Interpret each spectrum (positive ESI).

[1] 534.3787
(534.380, 100.00) C31H52NO6+ precursor / (516.368, 22.07) C31H50NO5+ loss of H2O / (516.300, 3.44) / (282.207, 4.77) C16H28NO3+
(264.197, 3.54) C16H26NO2+ / (208.169, 12.35) C13H22NO+ / (184.073, 3.73) C9H12O4+• / (173.132, 3.95) C13H17+
(145.102, 3.96) / (135.117, 3.44) C10H15+ / (135.081, 3.42) C9H11O+ / (133.102, 4.18)
(131.086, 4.36) C10H11+ / (112.076, 6.70) C6H10NO+ / (109.102, 5.79) C8H13+ / (107.086, 6.34) C8H11+
(104.107, 5.66) C5H14NO+ / (95.086, 12.04) C7H11+ / (95.050, 3.93) C6H7O+ / (93.070, 5.32) C7H9+
(85.065, 3.55) C5H9O+ / (81.071, 5.82) C6H9+
Annotation?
Likely formula C31H51NO6 ([M+H]+, ion C31H52NO6+). Estimated probability 0.82. Observed at 10.5 min.

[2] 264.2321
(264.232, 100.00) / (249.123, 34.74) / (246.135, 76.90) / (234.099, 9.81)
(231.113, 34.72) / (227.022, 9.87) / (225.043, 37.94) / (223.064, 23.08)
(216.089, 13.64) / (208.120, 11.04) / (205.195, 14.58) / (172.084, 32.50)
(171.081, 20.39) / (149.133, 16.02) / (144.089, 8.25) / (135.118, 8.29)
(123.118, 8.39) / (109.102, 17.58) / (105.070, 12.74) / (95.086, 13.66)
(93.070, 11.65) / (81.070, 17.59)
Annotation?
Composition C17H30NO+; not identified further. This scan alone may not settle the call. Observed at 10.5 min.

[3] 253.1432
(238.135, 7.28) / (235.206, 6.99) / (221.117, 89.16) C13H17O3+ loss of CH4O / (220.125, 7.29)
(211.148, 18.25) / (209.133, 25.68) / (195.118, 10.70) / (193.122, 100.00) C12H17O2+ loss of C2H4O2
(171.117, 10.00) C13H15+ loss of CH6O4 / (169.101, 16.85) C13H13+ loss of CH8O4 / (165.055, 9.97) C9H9O3+ loss of C5H12O / (137.060, 20.35) C8H9O2+
(133.101, 10.99) / (121.101, 7.55) C9H13+ / (119.086, 11.61) C9H11+ / (109.101, 15.36) C8H13+
(109.065, 11.11) C7H9O+ / (107.086, 8.39) C8H11+ / (105.070, 9.00) C8H9+ / (95.086, 20.31) C7H11+
(83.086, 9.20) C6H11+ / (81.071, 13.90) C6H9+
Best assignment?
Likely formula C14H20O4 ([M+H]+, ion C14H21O4+). This scan alone may not settle the call. Estimated probability 0.75. Observed at 10.5 min.

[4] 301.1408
(301.142, 100.00) C16H22NaO4+ precursor / (283.206, 16.48) / (283.170, 9.08) / (269.154, 10.20)
(241.159, 11.14) / (199.149, 8.83) C15H19+ / (173.133, 9.87) C13H17+ / (171.117, 10.58) C13H15+
(161.096, 9.92) C11H13O+ / (157.102, 10.07) / (147.117, 7.45) C11H15+ / (145.101, 9.75)
(133.101, 12.40) / (131.086, 7.59) C10H11+ / (119.086, 12.26) C9H11+ / (109.102, 9.67) C8H13+
(107.086, 11.52) C8H11+ / (105.070, 9.47) C8H9+ / (95.086, 11.71) C7H11+ / (95.050, 7.84) C6H7O+
(93.070, 8.56) C7H9+ / (81.070, 8.81) C6H9+
Best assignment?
Likely formula C16H22O4 ([M+Na]+, ion C16H22NaO4+). Estimated probability 0.87. Observed at 10.5 min.

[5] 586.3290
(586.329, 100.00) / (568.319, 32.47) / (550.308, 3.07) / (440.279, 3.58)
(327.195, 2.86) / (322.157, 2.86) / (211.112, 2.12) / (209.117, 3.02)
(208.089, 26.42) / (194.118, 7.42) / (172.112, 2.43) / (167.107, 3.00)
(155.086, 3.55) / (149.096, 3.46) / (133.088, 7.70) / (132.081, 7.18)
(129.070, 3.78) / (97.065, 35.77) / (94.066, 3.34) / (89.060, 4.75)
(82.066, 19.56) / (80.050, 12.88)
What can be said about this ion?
Fragments with one fitting formula: 155.086 C12H11+, 149.096 C10H13O+, 132.081 C9H10N+, 129.070 C10H9+, 97.065 C6H9O+, 94.066 C6H8N+, 89.060 C4H9O2+, 82.066 C5H8N+, 80.050 C5H6N+. Observed at 10.5 min.

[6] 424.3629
(239.149, 100.00) C10H23O6+ / (195.123, 6.16) C8H19O5+ / (177.112, 13.04) / (151.097, 7.13) C6H15O4+
(133.086, 79.83) / (109.102, 5.52) C8H13+ / (89.060, 96.04)
Which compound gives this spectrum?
[M+NH4]+ of C22H46O6; probably Laureth-5, CCCCCCCCCCCCOCCOCCOCCOCCOCCO or a near isomer. Estimated probability 0.78. Observed at 10.6 min.
Ranked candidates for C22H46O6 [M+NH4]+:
- Laureth-5, CCCCCCCCCCCCOCCOCCOCCOCCOCCO (0.78)
- not listed (0.22)

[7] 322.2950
(305.268, 21.90) / (151.096, 67.53) C6H15O4+ / (133.086, 29.22) / (107.071, 5.36) C4H11O3+
(89.060, 100.00) / (85.102, 19.45) C6H13+
Identity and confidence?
Tentatively 2-[2-(2-undecoxyethoxy)ethoxy]ethanol, CCCCCCCCCCCOCCOCCOCCO or a related isomer (C17H36O4, [M+NH4]+). Class: Organooxygen compounds. Estimated probability 0.69. Observed at 10.6 min.
Ranked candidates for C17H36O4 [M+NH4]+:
- 2-[2-(2-undecoxyethoxy)ethoxy]ethanol, CCCCCCCCCCCOCCOCCOCCO (0.69)
- 2-[2-[2-(9-methyldecoxy)ethoxy]ethoxy]ethanol, CC(C)CCCCCCCCOCCOCCOCCO (0.07)
- not listed (0.24)

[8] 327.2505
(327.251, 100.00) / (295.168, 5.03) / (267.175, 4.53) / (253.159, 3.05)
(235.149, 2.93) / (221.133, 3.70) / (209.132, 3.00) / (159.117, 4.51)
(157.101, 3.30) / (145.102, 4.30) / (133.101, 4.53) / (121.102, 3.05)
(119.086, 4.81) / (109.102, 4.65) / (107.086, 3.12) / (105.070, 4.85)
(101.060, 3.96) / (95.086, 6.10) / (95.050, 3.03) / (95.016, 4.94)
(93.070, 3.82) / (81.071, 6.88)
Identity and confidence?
Composition C17H36NaO4+; not identified further. This ion alone may not settle the call. Observed at 10.6 min.

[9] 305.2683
(273.186, 15.94) / (171.117, 10.61) / (159.116, 11.99) / (151.097, 35.21) C6H15O4+
(147.117, 11.79) C11H15+ / (147.080, 11.38) / (145.101, 13.28) / (133.101, 10.68)
(133.086, 22.97) / (125.096, 14.79) C8H13O+ / (121.101, 13.94) C9H13+ / (119.086, 17.81) C9H11+
(109.102, 13.11) C8H13+ / (107.086, 18.76) C8H11+ / (105.070, 9.90) C8H9+ / (97.102, 11.27) C7H13+
(95.086, 17.04) C7H11+ / (93.070, 14.37) C7H9+ / (90.977, 10.49) / (89.060, 100.00)
(85.102, 18.47) C6H13+ / (81.070, 15.21) C6H9+
Best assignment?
Likely formula C17H36O4 ([M+H]+, ion C17H37O4+). This scan alone may not settle the call. Estimated probability 0.92. Observed at 10.6 min.
Ranked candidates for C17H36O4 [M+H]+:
- 2-[2-(2-undecoxyethoxy)ethoxy]ethanol, CCCCCCCCCCCOCCOCCOCCO (0.24)
- not listed (0.76)

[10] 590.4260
(573.402, 13.29) C31H57O9+ loss of NH3 / (572.327, 15.10) / (335.258, 5.92) / (291.232, 38.87) C19H31O2+
(247.206, 24.65) C17H27O+ / (212.102, 8.77) / (209.118, 6.18) C12H17O3+ / (184.073, 6.92)
(177.113, 12.79) / (165.091, 19.30) C10H13O2+ / (163.112, 5.96) C11H15O+ / (149.096, 13.46) C10H13O+
(147.081, 13.04) C10H11O+ / (135.081, 9.99) C9H11O+ / (133.086, 68.36) / (121.065, 30.40) C8H9O+
(97.065, 12.79) C6H9O+ / (93.070, 6.14) C7H9+ / (89.060, 100.00) / (87.045, 15.43) C4H7O2+
(85.102, 18.04) C6H13+ / (81.071, 6.54) C6H9+
Best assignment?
Tentatively CCCCCCCCCc1ccc(OCCOCCOCCOCCOCCOCCOCCOCCO)cc1 or a related isomer (C31H56O9, [M+NH4]+). Estimated probability 0.52. Observed at 10.6 min.
Ranked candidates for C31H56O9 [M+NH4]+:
- CCCCCCCCCc1ccc(OCCOCCOCCOCCOCCOCCOCCOCCO)cc1 (0.30)
- CCCCCCC(C)(C)c1ccc(OCCOCCOCCOCCOCCOCCOCCOCCO)cc1 (0.20)
- not listed (0.50)

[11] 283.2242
(283.227, 50.08) C17H31O3+ precursor / (242.247, 43.92) / (223.148, 19.09) / (171.116, 18.52)
(163.075, 100.00) / (159.117, 20.17) / (149.060, 78.52) / (145.101, 20.56)
(135.117, 23.20) C10H15+ / (135.081, 40.71) C9H11O+ / (133.101, 70.22) / (131.086, 17.40) C10H11+
(123.117, 21.75) C9H15+ / (121.101, 32.13) C9H13+ / (119.086, 22.42) C9H11+ / (109.102, 32.59) C8H13+
(107.086, 45.93) C8H11+ / (97.102, 20.95) C7H13+ / (95.086, 54.15) C7H11+ / (93.070, 21.83) C7H9+
(83.086, 20.13) C6H11+ / (81.071, 47.78) C6H9+
Identity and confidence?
Tentative composition C17H31O3+. Estimated probability 0.64. Observed at 10.7 min.

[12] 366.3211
(334.252, 35.73) / (201.164, 100.00) C15H21+ / (188.142, 36.04) / (175.136, 32.82)
(174.128, 45.09) / (162.128, 92.73) C11H16N+ / (159.117, 61.38) C12H15+ / (149.120, 44.62)
(147.117, 30.67) C11H15+ / (145.101, 71.24) / (134.096, 54.98) / (133.101, 42.33)
(133.087, 35.18) / (131.085, 44.00) C10H11+ / (119.086, 65.02) C9H11+ / (117.070, 31.85) C9H9+
(109.102, 32.00) C8H13+ / (107.086, 47.09) C8H11+ / (105.070, 39.85) C8H9+ / (95.086, 37.67) C7H11+
(93.070, 43.96) C7H9+ / (89.060, 72.62)
What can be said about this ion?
Composition C19H44NO5+; not identified further. This scan alone may not settle the call. Estimated probability 0.97. Observed at 10.7 min.

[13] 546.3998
(529.373, 15.97) C29H53O8+ loss of NH3 / (405.256, 5.28) / (403.233, 19.17) C20H35O8+ / (335.259, 8.39)
(291.232, 37.01) C19H31O2+ / (247.205, 22.40) / (209.116, 9.59) / (177.113, 13.57)
(165.091, 24.55) C10H13O2+ / (163.112, 5.78) C11H15O+ / (149.096, 9.31) C10H13O+ / (147.080, 13.78) C10H11O+
(135.081, 10.11) C9H11O+ / (133.086, 74.37) / (131.070, 6.23) C6H11O3+ / (121.101, 4.57) C9H13+
(121.065, 38.57) C8H9O+ / (93.070, 8.38) C7H9+ / (89.060, 100.00) / (87.045, 8.26) C4H7O2+
(85.102, 24.84) C6H13+ / (81.070, 6.27) C6H9+
Best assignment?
Tentatively CCCCCCCCCc1ccc(OCCOCCOCCOCCOCCOCCOCCO)cc1 or a related isomer (C29H52O8, [M+NH4]+). Class: Benzene and substituted derivatives. Estimated probability 0.52. Observed at 10.7 min.
Ranked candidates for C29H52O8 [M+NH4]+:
- CCCCCCCCCc1ccc(OCCOCCOCCOCCOCCOCCOCCO)cc1 (0.22)
- CCCCCCC(C)(C)c1ccc(OCCOCCOCCOCCOCCOCCOCCO)cc1 (0.18)
- not listed (0.60)

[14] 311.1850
(311.189, 4.35) C17H27O5+ precursor / (293.174, 6.95) / (255.122, 14.77) C13H19O5+ loss of C4H8 / (237.112, 83.84) C13H17O4+ loss of C4H10O
(209.117, 100.00) C12H17O3+ / (181.049, 4.36) C9H9O4+ / (153.055, 8.70) C8H9O3+ / (111.044, 4.60) C6H7O2+
Annotation?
Likely formula C17H26O5 ([M+H]+, ion C17H27O5+). Estimated probability 0.83. Observed at 10.7 min.

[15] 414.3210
(397.295, 9.59) C23H41O5+ loss of NH3 / (396.420, 7.08) / (291.231, 8.30) / (271.154, 100.00) C14H23O5+
(247.206, 7.15) / (209.117, 11.34) C12H17O3+ / (183.101, 4.44) / (177.112, 7.21)
(165.091, 46.73) C10H13O2+ / (147.080, 5.18) C10H11O+ / (133.086, 24.96) / (121.065, 73.63) C8H9O+
(95.050, 4.75) C6H7O+ / (93.070, 9.23) C7H9+ / (89.060, 50.34) / (85.102, 19.68) C6H13+
Best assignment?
Likely formula C23H40O5 ([M+NH4]+, ion C23H44NO5+). Estimated probability 1.00. Observed at 10.7 min.
Ranked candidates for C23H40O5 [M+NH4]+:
- CCCCCCC(C)(C)c1ccc(OCCOCCOCCOCCO)cc1 (0.30)
- not listed (0.70)

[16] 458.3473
(441.322, 27.51) C25H45O6+ loss of NH3 / (315.180, 100.00) / (291.232, 19.70) / (271.154, 5.48) C14H23O5+
(247.206, 15.73) C17H27O+ / (227.127, 5.04) / (209.117, 20.56) C12H17O3+ / (177.112, 8.41)
(165.091, 52.78) C10H13O2+ / (149.096, 8.91) C10H13O+ / (147.080, 13.53) C10H11O+ / (135.081, 7.26) C9H11O+
(133.086, 65.67) / (121.065, 84.91) C8H9O+ / (109.102, 5.86) C8H13+ / (107.086, 6.44) C8H11+
(95.086, 8.01) C7H11+ / (95.050, 5.65) C6H7O+ / (93.070, 13.51) C7H9+ / (89.060, 90.14)
(85.102, 18.92) C6H13+ / (81.070, 7.61) C6H9+
What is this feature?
Composition C25H48NO6+; not identified further. Estimated probability 1.00. Observed at 10.7 min.

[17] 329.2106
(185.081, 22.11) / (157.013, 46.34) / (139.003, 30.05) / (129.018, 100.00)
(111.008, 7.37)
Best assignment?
Composition C21H29O3+; not identified further. This scan alone may not settle the call. Much of the strong signal is not assigned to this ion. Observed at 10.7 min.

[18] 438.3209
(438.321, 54.83) C25H44NO5+ precursor / (420.311, 100.00) / (402.300, 45.26) / (378.300, 32.42)
(361.273, 25.68) / (343.263, 41.16) C23H35O2+ loss of C2H9NO3 / (318.279, 41.24) C21H36NO+ / (283.242, 34.57)
(199.148, 23.96) C15H19+ / (185.133, 20.72) C14H17+ / (161.132, 36.96) C12H17+ / (153.127, 25.44) C10H17O+
(149.096, 25.93) C10H13O+ / (147.117, 19.98) C11H15+ / (135.117, 31.45) C10H15+ / (133.101, 26.37)
(121.101, 33.23) C9H13+ / (109.102, 22.91) C8H13+ / (107.086, 32.06) C8H11+ / (95.086, 37.57) C7H11+
(93.070, 24.00) C7H9+ / (81.070, 35.38) C6H9+
Annotation?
Composition C25H44NO5+; not identified further. Estimated probability 0.99. Observed at 10.8 min.

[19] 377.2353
(281.190, 24.18) / (191.037, 9.81) C7H11O4S+ / (173.133, 7.68) C13H17+ / (171.117, 32.18) C13H15+
(157.101, 8.18) / (156.093, 9.01) / (143.085, 7.87) C11H11+ / (133.101, 7.05)
(121.101, 6.73) C9H13+ / (119.086, 7.88) C9H11+ / (119.016, 100.00) C4H7O2S+ / (109.101, 13.89) C8H13+
(109.065, 6.41) C7H9O+ / (107.086, 8.14) C8H11+ / (105.001, 58.01) C3H5O2S+ / (95.086, 6.56) C7H11+
(95.050, 10.37) C6H7O+ / (93.070, 7.35) C7H9+ / (87.045, 10.66) C4H7O2+ / (85.102, 10.83) C6H13+
(85.065, 9.47) C5H9O+ / (81.070, 9.77) C6H9+
What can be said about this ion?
Likely formula C19H36O5S ([M+H]+, ion C19H37O5S+). Class: Carboxylic acids and derivatives. This scan alone may not settle the call. Estimated probability 0.86. Observed at 10.8 min.

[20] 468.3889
(451.363, 6.79) C24H51O7+ loss of NH3 / (433.295, 33.45) / (283.175, 47.58) C12H27O7+ / (177.112, 15.19)
(175.149, 6.41) C13H19+ / (159.117, 6.76) C12H15+ / (147.117, 7.03) C11H15+ / (143.070, 67.04) C7H11O3+
(135.117, 8.48) C10H15+ / (133.101, 9.07) / (133.086, 62.21) / (125.060, 10.31) C7H9O2+
(121.102, 6.26) C9H13+ / (119.086, 6.86) C9H11+ / (107.086, 9.63) C8H11+ / (105.070, 7.69) C8H9+
(95.086, 10.08) C7H11+ / (93.070, 8.07) C7H9+ / (89.060, 100.00) / (85.102, 6.02) C6H13+
(83.050, 9.44) C5H7O+ / (81.070, 9.99) C6H9+
Identity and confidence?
Tentatively Hexaethylene glycol monododecyl ether, CCCCCCCCCCCCOCCOCCOCCOCCOCCOCCO or a related isomer (C24H50O7, [M+NH4]+). Estimated probability 0.51. Observed at 10.8 min.
Ranked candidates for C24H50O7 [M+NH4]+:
- Hexaethylene glycol monododecyl ether, CCCCCCCCCCCCOCCOCCOCCOCCOCCOCCO (0.22)
- not listed (0.78)

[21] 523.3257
(473.290, 54.88) C28H41O6+ loss of CH6O2 / (455.279, 100.00) C28H39O5+ loss of CH8O3 / (437.270, 21.95) C28H37O4+ loss of CH10O4 / (427.286, 13.01) C27H39O4+ loss of C2H8O4
(383.223, 15.54) / (371.220, 32.76) / (345.207, 14.70) C21H29O4+ / (327.194, 19.65)
(299.201, 16.04) C20H27O2+ / (259.169, 20.79) C17H23O2+ / (245.154, 14.16) C16H21O2+ / (189.128, 14.92) C13H17O+
(155.070, 12.66) C8H11O3+ / (153.091, 15.78) C9H13O2+ / (149.096, 27.56) C10H13O+ / (145.101, 15.04)
(127.076, 15.00) C7H11O2+ / (109.102, 30.74) C8H13+ / (107.086, 13.93) C8H11+ / (95.086, 12.66) C7H11+
(83.050, 11.55) C5H7O+ / (81.071, 13.90) C6H9+
Which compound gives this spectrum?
Likely formula C29H46O8 ([M+H]+, ion C29H47O8+). Estimated probability 0.85. Observed at 10.8 min.

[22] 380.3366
(363.310, 16.42) / (195.123, 65.87) C8H19O5+ / (177.112, 7.93) / (151.096, 8.00) C6H15O4+
(147.117, 6.65) C11H15+ / (145.101, 4.64) / (135.118, 4.43) C10H15+ / (133.101, 17.88)
(133.086, 48.07) / (131.085, 5.56) C10H11+ / (119.086, 4.41) C9H11+ / (117.091, 4.92) C6H13O2+
(109.101, 6.87) C8H13+ / (107.086, 5.46) C8H11+ / (107.071, 7.26) C4H11O3+ / (105.070, 5.86) C8H9+
(95.086, 4.19) C7H11+ / (93.070, 5.60) C7H9+ / (91.055, 4.78) C7H7+ / (89.060, 100.00)
(85.102, 19.04) C6H13+ / (81.070, 5.51) C6H9+
Best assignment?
[M+NH4]+ of C20H42O5; probably 3,6,9,12-Tetraoxatetracosan-1-ol, CCCCCCCCCCCCOCCOCCOCCOCCO or a near isomer. Class: Organooxygen compounds. Estimated probability 0.79. Observed at 10.8 min.
Ranked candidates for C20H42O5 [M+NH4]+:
- 3,6,9,12-Tetraoxatetracosan-1-ol, CCCCCCCCCCCCOCCOCCOCCOCCO (0.79)
- 2-[2-[2-[2-(3-methylundecoxy)ethoxy]ethoxy]ethoxy]ethanol, CCCCCCCCC(C)CCOCCOCCOCCOCCO (0.06)
- not listed (0.15)

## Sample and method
Source given for the study: environmental samples
Acquired on: Q Exactive
Study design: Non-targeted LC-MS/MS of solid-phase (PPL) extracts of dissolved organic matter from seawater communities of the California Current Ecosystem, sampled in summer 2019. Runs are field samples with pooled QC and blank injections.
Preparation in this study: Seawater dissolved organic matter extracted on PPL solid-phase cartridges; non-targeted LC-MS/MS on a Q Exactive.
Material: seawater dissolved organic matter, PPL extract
Extract: PPL solid-phase extraction
Setting: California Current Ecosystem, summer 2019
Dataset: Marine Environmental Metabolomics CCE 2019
